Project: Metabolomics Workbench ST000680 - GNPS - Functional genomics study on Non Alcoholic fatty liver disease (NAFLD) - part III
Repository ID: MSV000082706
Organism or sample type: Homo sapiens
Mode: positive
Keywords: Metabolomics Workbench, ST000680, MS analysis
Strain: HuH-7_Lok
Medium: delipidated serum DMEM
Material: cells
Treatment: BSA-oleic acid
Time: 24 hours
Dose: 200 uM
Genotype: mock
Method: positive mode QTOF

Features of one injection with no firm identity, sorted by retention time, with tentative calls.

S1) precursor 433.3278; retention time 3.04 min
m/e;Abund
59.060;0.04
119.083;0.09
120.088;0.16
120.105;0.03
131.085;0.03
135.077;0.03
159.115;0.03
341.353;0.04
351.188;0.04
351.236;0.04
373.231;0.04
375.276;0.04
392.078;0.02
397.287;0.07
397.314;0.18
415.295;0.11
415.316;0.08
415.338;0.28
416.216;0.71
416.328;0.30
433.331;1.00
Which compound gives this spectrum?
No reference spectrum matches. No formula scored well. Mass differences fit H2O to 415.316. By mass alone: 59.060 C2H7N2+.

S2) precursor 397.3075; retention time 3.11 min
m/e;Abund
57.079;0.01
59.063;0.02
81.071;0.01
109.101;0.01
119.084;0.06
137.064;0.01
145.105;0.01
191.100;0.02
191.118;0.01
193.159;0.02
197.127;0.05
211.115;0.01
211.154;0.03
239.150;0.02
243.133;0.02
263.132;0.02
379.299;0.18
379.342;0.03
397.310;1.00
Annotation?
Best ion formula, uncertain: C27H41O2+. This scan alone may not settle the call.

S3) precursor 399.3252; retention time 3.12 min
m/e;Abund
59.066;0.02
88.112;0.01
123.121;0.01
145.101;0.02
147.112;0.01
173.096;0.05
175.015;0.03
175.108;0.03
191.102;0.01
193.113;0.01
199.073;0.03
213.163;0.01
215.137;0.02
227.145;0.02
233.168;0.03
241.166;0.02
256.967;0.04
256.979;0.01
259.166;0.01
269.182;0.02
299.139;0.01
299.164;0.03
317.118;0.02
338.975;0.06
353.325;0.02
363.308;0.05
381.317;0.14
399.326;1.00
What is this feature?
Best ion formula, uncertain: C27H43O2+.

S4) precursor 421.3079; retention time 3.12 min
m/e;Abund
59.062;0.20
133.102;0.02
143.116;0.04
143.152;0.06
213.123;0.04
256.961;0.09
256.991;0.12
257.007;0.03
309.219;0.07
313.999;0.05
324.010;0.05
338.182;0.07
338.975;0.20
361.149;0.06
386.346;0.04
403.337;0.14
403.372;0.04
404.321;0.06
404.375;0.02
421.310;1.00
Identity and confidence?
Best ion formula, uncertain: C27H42NaO2+. Another ion of the same compound would help confirm this.

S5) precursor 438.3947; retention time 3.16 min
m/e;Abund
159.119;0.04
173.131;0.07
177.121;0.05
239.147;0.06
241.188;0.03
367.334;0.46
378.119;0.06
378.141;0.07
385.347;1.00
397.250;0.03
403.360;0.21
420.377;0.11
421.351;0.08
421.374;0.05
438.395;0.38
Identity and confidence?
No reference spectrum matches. Tentative formulas, best first: C27H52NO3+ 0.40.

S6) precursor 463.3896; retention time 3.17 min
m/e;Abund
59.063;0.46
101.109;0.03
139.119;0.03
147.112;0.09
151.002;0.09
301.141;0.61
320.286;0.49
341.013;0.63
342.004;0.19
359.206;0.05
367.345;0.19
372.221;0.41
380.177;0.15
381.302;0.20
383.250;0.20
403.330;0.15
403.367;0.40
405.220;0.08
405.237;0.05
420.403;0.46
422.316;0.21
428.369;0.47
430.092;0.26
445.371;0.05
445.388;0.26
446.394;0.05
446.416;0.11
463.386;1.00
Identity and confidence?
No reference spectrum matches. No formula scored well. Mass differences fit C2H4O2 to 403.367. By mass alone: 147.112 C6H15N2O2+.

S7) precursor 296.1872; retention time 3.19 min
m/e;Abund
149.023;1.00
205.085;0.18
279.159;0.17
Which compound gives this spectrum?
Tentatively Dibutyl phthalate, CCCCOC(=O)c1ccccc1C(=O)OCCCC or a related isomer (C16H22O4, [M+NH4]+). This scan alone may not settle the call. (p = 0.67).
Annotated peaks: 149.023 C8H5O3+; 279.159 C16H23O4+
Candidates for C16H22O4 [M+NH4]+, with the chance of each: 67% Dibutyl phthalate, CCCCOC(=O)c1ccccc1C(=O)OCCCC; 33% not listed

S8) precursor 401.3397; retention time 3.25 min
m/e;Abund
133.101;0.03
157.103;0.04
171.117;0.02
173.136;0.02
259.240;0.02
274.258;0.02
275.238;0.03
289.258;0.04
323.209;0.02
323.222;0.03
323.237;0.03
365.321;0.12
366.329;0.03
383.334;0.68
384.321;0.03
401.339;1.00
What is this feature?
Ion C27H45O2+, likely [M+H]+ of C27H44O2; structure open.

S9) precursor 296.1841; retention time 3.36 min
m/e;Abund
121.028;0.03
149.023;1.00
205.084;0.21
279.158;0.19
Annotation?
[M+NH4]+ of C16H22O4; probably Dibutyl phthalate, CCCCOC(=O)c1ccccc1C(=O)OCCCC or a near isomer. Likely class: Benzene and substituted derivatives. (p = 0.90).
Annotated peaks: 149.023 C8H5O3+; 279.158 C16H23O4+
Candidates for C16H22O4 [M+NH4]+, with the chance of each: 45% Dibutyl phthalate, CCCCOC(=O)c1ccccc1C(=O)OCCCC; 3% Diisobutyl phthalate, CC(C)COC(=O)c1ccccc1C(=O)OCC(C)C; 52% not listed

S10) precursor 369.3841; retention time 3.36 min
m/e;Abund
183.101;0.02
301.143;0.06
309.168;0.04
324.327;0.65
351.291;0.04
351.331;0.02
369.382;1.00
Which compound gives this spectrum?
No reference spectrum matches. Tentative formulas, best first: C23H49N2O+ 0.35. Mass differences fit C2H7N to 324.327.

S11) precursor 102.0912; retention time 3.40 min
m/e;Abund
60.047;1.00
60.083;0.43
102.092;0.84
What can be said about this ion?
Best ion formula, uncertain: C5H12NO+.

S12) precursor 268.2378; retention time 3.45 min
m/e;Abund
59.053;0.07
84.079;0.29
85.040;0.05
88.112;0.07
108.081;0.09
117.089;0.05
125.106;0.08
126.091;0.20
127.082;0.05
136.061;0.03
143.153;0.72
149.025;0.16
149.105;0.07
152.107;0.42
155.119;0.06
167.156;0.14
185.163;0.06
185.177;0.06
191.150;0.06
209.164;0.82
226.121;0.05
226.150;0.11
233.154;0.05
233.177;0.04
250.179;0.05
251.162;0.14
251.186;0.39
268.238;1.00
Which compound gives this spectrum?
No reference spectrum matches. Tentative formulas, best first: C15H30N3O+ 0.20. Mass differences fit C3H9N to 209.164. By mass alone: 155.119 C8H15N2O+, 143.153 C8H19N2+, 108.081 C7H10N+, 88.112 C5H14N+, 85.040 C3H5N2O+.

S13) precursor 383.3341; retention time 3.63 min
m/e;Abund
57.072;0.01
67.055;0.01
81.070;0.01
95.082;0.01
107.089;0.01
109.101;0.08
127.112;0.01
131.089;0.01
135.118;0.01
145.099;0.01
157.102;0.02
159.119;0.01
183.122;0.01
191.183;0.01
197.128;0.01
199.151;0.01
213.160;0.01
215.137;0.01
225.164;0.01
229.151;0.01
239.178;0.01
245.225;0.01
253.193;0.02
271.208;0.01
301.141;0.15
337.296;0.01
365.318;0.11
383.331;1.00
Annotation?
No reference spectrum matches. No formula scored well. By mass alone: 135.118 C10H15+, 109.101 C8H13+, 81.070 C6H9+, 67.055 C5H7+.

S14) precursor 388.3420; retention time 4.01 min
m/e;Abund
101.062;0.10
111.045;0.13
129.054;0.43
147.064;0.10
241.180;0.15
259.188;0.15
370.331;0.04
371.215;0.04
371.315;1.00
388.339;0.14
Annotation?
Best ion formula, uncertain: C22H46NO4+. Another ion of the same compound would help confirm this. (p = 0.73).
Annotated peaks: 129.054 C6H9O3+; 147.064 C6H11O4+; 370.331 C22H44NO3+; 371.315 C22H43O4+; 388.339 C22H46NO4+ precursor

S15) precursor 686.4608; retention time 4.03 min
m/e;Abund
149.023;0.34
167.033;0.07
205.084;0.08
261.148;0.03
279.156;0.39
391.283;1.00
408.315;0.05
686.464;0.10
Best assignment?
Best ion formula, uncertain: C40H64NO8+. Another ion of the same compound would help confirm this. (p = 0.73).
Annotated peaks: 149.023 C8H5O3+; 167.033 C8H7O4+; 391.283 C24H39O4+; 686.464 C40H64NO8+ precursor

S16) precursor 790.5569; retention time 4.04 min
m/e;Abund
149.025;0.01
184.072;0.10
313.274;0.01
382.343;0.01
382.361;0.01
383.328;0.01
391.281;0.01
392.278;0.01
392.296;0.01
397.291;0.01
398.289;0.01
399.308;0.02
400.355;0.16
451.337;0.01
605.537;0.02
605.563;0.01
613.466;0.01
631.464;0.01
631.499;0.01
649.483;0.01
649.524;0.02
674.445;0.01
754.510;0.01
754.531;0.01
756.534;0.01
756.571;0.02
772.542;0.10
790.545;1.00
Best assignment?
A weak lead: PC 34:2;O2, C42H80NO10P, [M+H]+. (p = 0.56).
Annotated peaks: 184.072 C9H12O4+•; 313.274 C19H37O3+; 392.296 C27H38NO+; 398.289 C22H40NO5+; 399.308 C23H43O5+; 605.563 C36H78O4P+

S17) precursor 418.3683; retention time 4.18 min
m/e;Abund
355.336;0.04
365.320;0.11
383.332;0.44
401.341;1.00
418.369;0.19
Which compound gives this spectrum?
[M+NH4]+ of C27H44O2; best candidate, uncertain: 7-Oxocholesterol, CC(C)CCCC(C)C1CCC2C3C(=O)C=C4CC(O)CCC4(C)C3CCC12C. (p = 0.52).
Annotated peaks: 365.320 C27H41+; 383.332 C27H43O+; 401.341 C27H45O2+; 418.369 C27H48NO2+ precursor
Candidates for C27H44O2 [M+NH4]+, with the chance of each: 52% 7-Oxocholesterol, CC(C)CCCC(C)C1CCC2C3C(=O)C=C4CC(O)CCC4(C)C3CCC12C; 11% CC(C)CCCC(C)C1CCC2C3CC(O)C4=CC(=O)CCC4(C)C3CCC12C; 6% CC(C)CCCC(C)C1CCC2C3CCC45OC4C(=O)CCC5(C)C3CCC12C; 3% CC(C)CCCC(C)C1CCC2C3CC(O)=C4CC5OC5CC4(C)C3CCC12C; 28% not listed

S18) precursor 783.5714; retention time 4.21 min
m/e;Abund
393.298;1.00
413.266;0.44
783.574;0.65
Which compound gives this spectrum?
Ion C46H80NaO8+, likely [M+Na]+ of C46H80O8; structure open. (p = 0.73).
Annotated peaks: 413.266 C24H38NaO4+; 783.574 C46H80NaO8+ precursor
Candidates for C46H80O8 [M+Na]+, with the chance of each: 13% CC(CCC(=O)O)C1CCC2C3C(O)CC4CC(OC(=O)CCCCCCCCCCCCCCCCCCCCC(=O)O)CCC4(C)C3CC(O)C12C (in silico); 87% not listed

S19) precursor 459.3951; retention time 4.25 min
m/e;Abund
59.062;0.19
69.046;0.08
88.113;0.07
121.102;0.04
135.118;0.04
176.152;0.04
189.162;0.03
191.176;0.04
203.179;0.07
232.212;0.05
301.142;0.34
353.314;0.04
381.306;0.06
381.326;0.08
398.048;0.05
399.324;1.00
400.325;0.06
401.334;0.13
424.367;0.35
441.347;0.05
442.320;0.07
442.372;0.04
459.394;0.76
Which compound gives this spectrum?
Best ion formula, uncertain: C29H51N2O2+. Another ion of the same compound would help confirm this.
